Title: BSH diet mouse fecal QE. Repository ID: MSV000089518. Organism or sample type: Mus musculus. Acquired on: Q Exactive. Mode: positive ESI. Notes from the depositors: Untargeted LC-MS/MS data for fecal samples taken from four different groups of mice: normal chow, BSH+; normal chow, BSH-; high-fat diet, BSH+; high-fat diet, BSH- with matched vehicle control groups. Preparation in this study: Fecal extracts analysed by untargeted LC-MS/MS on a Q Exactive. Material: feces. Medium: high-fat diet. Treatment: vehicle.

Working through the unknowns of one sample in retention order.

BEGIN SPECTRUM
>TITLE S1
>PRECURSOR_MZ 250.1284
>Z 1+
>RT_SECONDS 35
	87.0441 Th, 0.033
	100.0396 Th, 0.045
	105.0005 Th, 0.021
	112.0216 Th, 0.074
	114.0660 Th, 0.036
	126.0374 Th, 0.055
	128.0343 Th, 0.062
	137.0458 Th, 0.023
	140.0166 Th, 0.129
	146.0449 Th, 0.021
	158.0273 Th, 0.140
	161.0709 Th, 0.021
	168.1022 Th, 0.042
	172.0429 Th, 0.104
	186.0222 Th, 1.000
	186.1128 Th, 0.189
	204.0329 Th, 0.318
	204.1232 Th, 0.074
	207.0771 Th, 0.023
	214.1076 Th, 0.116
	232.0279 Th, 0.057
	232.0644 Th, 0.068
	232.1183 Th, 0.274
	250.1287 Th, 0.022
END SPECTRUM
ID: Ion formula probably C10H20NO6+. A better scan would help confirm this. Much of the strong signal is not assigned to this ion.

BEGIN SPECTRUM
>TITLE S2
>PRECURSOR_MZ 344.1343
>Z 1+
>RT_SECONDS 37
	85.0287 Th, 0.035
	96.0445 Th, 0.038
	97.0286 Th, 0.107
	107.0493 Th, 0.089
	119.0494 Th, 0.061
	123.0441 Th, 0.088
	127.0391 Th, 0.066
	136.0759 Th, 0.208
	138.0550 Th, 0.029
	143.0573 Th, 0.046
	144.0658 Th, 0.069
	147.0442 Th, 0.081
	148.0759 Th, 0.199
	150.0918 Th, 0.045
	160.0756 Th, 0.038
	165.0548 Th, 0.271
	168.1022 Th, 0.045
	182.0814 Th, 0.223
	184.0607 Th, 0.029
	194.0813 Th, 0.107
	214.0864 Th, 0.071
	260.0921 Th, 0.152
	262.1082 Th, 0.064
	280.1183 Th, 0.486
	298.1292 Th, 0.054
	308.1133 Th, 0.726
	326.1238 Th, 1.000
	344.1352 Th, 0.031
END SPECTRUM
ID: [M+H]+ of C15H21NO8; probably N-Fructosyl tyrosine, O=C(O)C(Cc1ccc(O)cc1)NCC1(O)OC(CO)C(O)C1O or a near isomer. (p = 0.83).
Fragment ions: m/z 97.0286 C5H5O2+; m/z 107.0493 C7H7O+; m/z 119.0494 C8H7O+; m/z 123.0441 C7H7O2+; m/z 127.0391 C6H7O3+; m/z 136.0759 C8H10NO+; m/z 144.0658 C6H10NO3+; m/z 147.0442 C9H7O2+; m/z 148.0759 C9H10NO+; m/z 150.0918 C9H12NO+; m/z 165.0548 C9H9O3+; m/z 168.1022 C9H14NO2+; m/z 182.0814 C9H12NO3+; m/z 194.0813 C10H12NO3+; m/z 214.0864 C13H12NO2+; m/z 260.0921 C14H14NO4+ (loss of CH8O4); m/z 262.1082 C14H16NO4+ (loss of CH6O4); m/z 280.1183 C14H18NO5+ (loss of CH2O2 + H2O); m/z 298.1292 C14H20NO6+ (loss of CH2O2); m/z 308.1133 C15H18NO6+ (loss of 2 H2O); m/z 326.1238 C15H20NO7+ (loss of H2O); m/z 344.1352 C15H22NO8+ (precursor)
Candidates for C15H21NO8 [M+H]+, with the chance of each: N-(1-deoxy-fructopyranos-1-yl)-tyrosine betaine, O=C(O)C(Cc1ccc(O)cc1)NCC1(O)OCC(O)C(O)C1O: 0.18; N-Fructosyl tyrosine, O=C(O)C(Cc1ccc(O)cc1)NCC1(O)OC(CO)C(O)C1O: 0.17; O=C(O)C(Cc1ccc(O)cc1)NCC(=O)C(O)C(O)C(O)CO: 0.03; not listed: 0.62

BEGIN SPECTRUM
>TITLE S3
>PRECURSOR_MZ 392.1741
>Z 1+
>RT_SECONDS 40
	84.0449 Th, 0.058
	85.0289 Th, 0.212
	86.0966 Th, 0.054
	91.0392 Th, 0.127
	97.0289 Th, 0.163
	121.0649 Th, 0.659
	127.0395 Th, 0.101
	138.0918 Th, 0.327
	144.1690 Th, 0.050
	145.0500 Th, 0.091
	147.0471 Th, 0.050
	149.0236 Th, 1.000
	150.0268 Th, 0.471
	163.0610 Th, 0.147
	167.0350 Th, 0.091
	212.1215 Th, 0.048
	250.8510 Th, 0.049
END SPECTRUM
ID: By mass alone: 145.0500 C6H9O4+, 138.0918 C8H12NO+, 127.0395 C6H7O3+, 121.0649 C8H9O+, 97.0289 C5H5O2+, 91.0392 C3H7O3+, 86.0966 C5H12N+, 85.0289 C4H5O2+, 84.0449 C4H6NO+.

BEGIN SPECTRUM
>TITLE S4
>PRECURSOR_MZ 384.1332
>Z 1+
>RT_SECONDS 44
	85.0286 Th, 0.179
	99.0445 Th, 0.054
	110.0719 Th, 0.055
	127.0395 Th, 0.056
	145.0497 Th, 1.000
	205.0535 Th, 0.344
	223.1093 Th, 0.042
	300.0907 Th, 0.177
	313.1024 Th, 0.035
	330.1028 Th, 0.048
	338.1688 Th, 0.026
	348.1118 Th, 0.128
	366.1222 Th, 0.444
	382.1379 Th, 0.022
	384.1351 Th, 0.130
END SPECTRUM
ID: Losses from the precursor: H2O to 366.1222, 2 H2O to 348.1118. By mass alone: 145.0497 C6H9O4+, 127.0395 C6H7O3+, 110.0719 C5H8N3+, 99.0445 C5H7O2+, 85.0286 C4H5O2+.

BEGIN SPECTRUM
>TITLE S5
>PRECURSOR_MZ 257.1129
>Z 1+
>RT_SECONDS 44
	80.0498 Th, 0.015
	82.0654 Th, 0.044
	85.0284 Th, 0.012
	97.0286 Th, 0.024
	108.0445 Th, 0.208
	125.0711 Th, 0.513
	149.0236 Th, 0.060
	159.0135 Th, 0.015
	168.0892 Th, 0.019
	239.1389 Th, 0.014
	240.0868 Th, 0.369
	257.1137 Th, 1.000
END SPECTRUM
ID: Tentatively 1-(beta-Ribofuranosyl)-1,4-dihydronicotinamide, NC(=O)C1=CN(C2OC(CO)C(O)C2O)C=CC1 (C11H16N2O5, [M+H]+). (p = 0.59).
Fragment ions: m/z 82.0654 C5H8N+; m/z 97.0286 C5H5O2+; m/z 108.0445 C6H6NO+; m/z 125.0711 C6H9N2O+; m/z 149.0236 C8H5O3+; m/z 240.0868 C11H14NO5+ (loss of NH3); m/z 257.1137 C11H17N2O5+ (precursor)
Candidates for C11H16N2O5 [M+H]+, with the chance of each: 1-(beta-Ribofuranosyl)-1,4-dihydronicotinamide, NC(=O)C1=CN(C2OC(CO)C(O)C2O)C=CC1: 0.59; NC(=O)C1=CN(C2(O)COC(CO)C2O)C=CC1: 0.03; not listed: 0.38

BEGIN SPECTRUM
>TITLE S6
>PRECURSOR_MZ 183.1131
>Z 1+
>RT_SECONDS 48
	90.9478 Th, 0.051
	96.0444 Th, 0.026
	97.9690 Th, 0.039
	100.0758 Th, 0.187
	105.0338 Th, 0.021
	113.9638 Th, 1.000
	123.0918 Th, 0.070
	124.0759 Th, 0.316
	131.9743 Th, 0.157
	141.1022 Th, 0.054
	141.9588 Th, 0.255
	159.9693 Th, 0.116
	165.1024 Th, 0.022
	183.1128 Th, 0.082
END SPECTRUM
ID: Ion formula C9H15N2O2+; adduct and structure open. A better scan would help confirm this. Much of the strong signal is not assigned to this ion.

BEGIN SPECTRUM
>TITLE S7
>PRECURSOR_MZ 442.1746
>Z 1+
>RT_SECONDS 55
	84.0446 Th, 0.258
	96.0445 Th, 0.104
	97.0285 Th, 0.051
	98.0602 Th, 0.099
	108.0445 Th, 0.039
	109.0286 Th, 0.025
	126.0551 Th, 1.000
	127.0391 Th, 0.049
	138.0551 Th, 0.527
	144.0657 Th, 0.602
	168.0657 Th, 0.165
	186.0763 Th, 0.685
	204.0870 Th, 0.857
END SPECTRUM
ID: Candidate ion formulas, none certain: C17H32NO10S+ 0.37; C19H29N3O7P+ 0.09. By mass alone: 168.0657 C8H10NO3+, 144.0657 C6H10NO3+, 138.0551 C7H8NO2+, 126.0551 C6H8NO2+, 98.0602 C5H8NO+, 97.0285 C5H5O2+, 96.0445 C5H6NO+, 84.0446 C4H6NO+. Commonly read as 84.0446 (glutamate or glutamine fragment), though other structures fit.

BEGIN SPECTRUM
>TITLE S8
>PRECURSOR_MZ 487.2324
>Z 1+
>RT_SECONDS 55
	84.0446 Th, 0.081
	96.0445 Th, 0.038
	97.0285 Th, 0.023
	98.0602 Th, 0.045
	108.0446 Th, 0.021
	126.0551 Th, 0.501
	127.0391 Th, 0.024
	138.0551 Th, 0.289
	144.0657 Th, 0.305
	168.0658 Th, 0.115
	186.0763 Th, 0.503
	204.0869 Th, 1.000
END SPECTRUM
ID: By mass alone: 168.0658 C8H10NO3+, 144.0657 C6H10NO3+, 138.0551 C7H8NO2+, 126.0551 C6H8NO2+, 84.0446 C4H6NO+.

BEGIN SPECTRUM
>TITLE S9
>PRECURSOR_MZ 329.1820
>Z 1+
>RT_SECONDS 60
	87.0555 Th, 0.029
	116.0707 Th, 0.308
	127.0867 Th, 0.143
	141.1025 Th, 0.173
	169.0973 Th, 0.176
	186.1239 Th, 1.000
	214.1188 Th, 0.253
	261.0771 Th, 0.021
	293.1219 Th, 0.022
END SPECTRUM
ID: [M+H]+ of C14H24N4O5; a weak lead is Asn-Val-Pro, CC(C)C(NC(=O)C(N)CC(N)=O)C(=O)N1CCCC1C(=O)O or something close to it. Class: Carboxylic acids and derivatives. (p = 0.54).
Fragment ions: m/z 116.0707 C5H10NO2+; m/z 127.0867 C6H11N2O+; m/z 141.1025 C7H13N2O+; m/z 169.0973 C8H13N2O2+; m/z 186.1239 C8H16N3O2+; m/z 214.1188 C9H16N3O3+
Candidates for C14H24N4O5 [M+H]+, with the chance of each: Asn-Val-Pro, CC(C)C(NC(=O)C(N)CC(N)=O)C(=O)N1CCCC1C(=O)O: 0.54; not listed: 0.46

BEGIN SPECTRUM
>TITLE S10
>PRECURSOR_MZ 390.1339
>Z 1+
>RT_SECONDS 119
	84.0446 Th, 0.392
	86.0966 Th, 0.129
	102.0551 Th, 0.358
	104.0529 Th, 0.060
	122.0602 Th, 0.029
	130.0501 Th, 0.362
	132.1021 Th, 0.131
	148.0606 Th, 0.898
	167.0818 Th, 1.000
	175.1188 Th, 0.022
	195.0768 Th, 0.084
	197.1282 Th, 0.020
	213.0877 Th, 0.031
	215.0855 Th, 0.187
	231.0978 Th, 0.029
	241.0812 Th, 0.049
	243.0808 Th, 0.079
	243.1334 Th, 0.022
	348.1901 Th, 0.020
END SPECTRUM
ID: Ion formula C15H24N3O7S+; adduct and structure open. (p = 0.99).
Fragment ions: m/z 84.0446 C4H6NO+; m/z 86.0966 C5H12N+; m/z 102.0551 C4H8NO2+; m/z 104.0529 C4H10NS+; m/z 130.0501 C5H8NO3+; m/z 132.1021 C6H14NO2+; m/z 148.0606 C5H10NO4+; m/z 167.0818 C8H11N2O2+; m/z 195.0768 C9H11N2O3+; m/z 215.0855 C9H15N2O2S+; m/z 243.0808 C10H15N2O3S+
Candidates, with the chance of each: Glu-Met-Glu, CSCCC(NC(=O)C(N)CCC(=O)O)C(=O)NC(CCC(=O)O)C(=O)O as [M+H-H2O]+: 0.24; CSCCC(NC(=O)C1CCC(=O)N1)C(=O)NC(CCC(=O)O)C(=O)O as [M+H]+ (in silico): 0.13; not listed: 0.63

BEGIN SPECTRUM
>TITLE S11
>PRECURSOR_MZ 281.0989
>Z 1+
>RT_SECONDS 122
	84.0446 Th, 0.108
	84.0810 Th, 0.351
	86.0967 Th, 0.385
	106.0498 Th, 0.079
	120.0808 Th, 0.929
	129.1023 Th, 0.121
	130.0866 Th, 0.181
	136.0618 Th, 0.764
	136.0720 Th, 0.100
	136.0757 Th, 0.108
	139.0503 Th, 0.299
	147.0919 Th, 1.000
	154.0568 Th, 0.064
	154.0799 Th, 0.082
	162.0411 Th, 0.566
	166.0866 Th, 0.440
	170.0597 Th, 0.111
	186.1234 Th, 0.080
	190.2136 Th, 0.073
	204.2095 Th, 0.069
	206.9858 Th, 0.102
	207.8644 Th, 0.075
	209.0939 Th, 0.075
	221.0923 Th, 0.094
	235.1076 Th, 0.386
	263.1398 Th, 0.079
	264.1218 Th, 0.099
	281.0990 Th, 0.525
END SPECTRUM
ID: By mass alone: 162.0411 C6H4N5O+, 136.0618 C5H6N5+, 106.0498 C3H8NO3+, 84.0446 C4H6NO+. Commonly read as 136.0618 (protonated adenine), though other structures fit.

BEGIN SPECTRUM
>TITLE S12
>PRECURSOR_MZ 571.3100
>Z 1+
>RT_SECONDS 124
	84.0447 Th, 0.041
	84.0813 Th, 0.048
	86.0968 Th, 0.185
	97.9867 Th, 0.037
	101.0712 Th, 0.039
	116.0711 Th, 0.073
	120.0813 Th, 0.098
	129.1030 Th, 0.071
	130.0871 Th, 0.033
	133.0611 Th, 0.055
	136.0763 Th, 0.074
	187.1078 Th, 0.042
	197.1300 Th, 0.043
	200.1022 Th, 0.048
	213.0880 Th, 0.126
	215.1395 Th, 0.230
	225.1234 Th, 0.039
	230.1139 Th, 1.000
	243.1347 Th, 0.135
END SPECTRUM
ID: [M+H]+ of C25H42N6O9; a weak lead is CCC(C)C(NC(=O)C(N)CCC(=O)O)C(=O)NC(C(=O)N1CCCC1C(=O)NC(CC(N)=O)C(=O)O)C(C)C or something close to it. (p = 0.52).
Fragment ions: m/z 84.0447 C4H6NO+; m/z 84.0813 C5H10N+; m/z 86.0968 C5H12N+; m/z 116.0711 C5H10NO2+; m/z 120.0813 C8H10N+; m/z 129.1030 C6H13N2O+; m/z 133.0611 C4H9N2O3+; m/z 136.0763 C8H10NO+; m/z 187.1078 C8H15N2O3+; m/z 215.1395 C10H19N2O3+; m/z 230.1139 C9H16N3O4+
Candidates for C25H42N6O9 [M+H]+, with the chance of each: CCC(C)C(NC(=O)C(N)CCC(=O)O)C(=O)NC(C(=O)N1CCCC1C(=O)NC(CC(N)=O)C(=O)O)C(C)C: 0.28; not listed: 0.72

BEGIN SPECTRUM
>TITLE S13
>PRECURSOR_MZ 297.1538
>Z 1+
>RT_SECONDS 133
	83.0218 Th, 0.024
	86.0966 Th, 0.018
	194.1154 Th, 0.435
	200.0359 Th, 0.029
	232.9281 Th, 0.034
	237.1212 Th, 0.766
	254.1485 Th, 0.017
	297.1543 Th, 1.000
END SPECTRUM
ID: Candidate ion formulas, none certain: C11H22N4NaO4+ 0.09.

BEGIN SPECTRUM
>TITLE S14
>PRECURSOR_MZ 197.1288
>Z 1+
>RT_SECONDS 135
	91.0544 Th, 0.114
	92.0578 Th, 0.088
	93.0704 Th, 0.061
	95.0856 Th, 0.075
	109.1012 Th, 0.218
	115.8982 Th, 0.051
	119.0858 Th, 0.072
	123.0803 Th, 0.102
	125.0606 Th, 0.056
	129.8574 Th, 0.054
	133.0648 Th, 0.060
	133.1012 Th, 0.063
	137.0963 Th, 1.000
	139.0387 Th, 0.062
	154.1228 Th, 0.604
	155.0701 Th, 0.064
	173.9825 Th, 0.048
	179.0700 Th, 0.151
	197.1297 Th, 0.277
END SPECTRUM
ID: Ion C10H17N2O2+, likely [M+H]+ of C10H16N2O2; structure open. (p = 0.79).
Fragment ions: m/z 91.0544 C7H7+; m/z 93.0704 C7H9+; m/z 95.0856 C7H11+; m/z 109.1012 C8H13+ (loss of C2H4N2O2); m/z 119.0858 C9H11+ (loss of CH6N2O2); m/z 123.0803 C8H11O+ (loss of C2H6N2O); m/z 125.0606 C7H9O2+ (loss of C3H8N2); m/z 133.0648 C9H9O+ (loss of CH8N2O); m/z 137.0963 C9H13O+ (loss of CH4N2O); m/z 154.1228 C9H16NO+ (loss of HNCO); m/z 197.1297 C10H17N2O2+ (precursor)

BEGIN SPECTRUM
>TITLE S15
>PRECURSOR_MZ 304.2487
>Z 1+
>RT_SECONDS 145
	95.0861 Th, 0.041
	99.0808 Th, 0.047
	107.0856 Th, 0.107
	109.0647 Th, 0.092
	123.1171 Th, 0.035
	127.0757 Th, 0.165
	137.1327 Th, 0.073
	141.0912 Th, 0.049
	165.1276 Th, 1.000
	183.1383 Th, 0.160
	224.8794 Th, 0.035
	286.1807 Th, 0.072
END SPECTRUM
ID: Candidate ion formulas, none certain: C16H34NO4+ 0.88. Assuming C16H34NO4+: fragment formulas: 165.1276 C11H17O+, 141.0912 C8H13O2+, 137.1327 C10H17+, 127.0757 C7H11O2+, 109.0647 C7H9O+, 107.0856 C8H11+, 99.0808 C6H11O+, 95.0861 C7H11+.
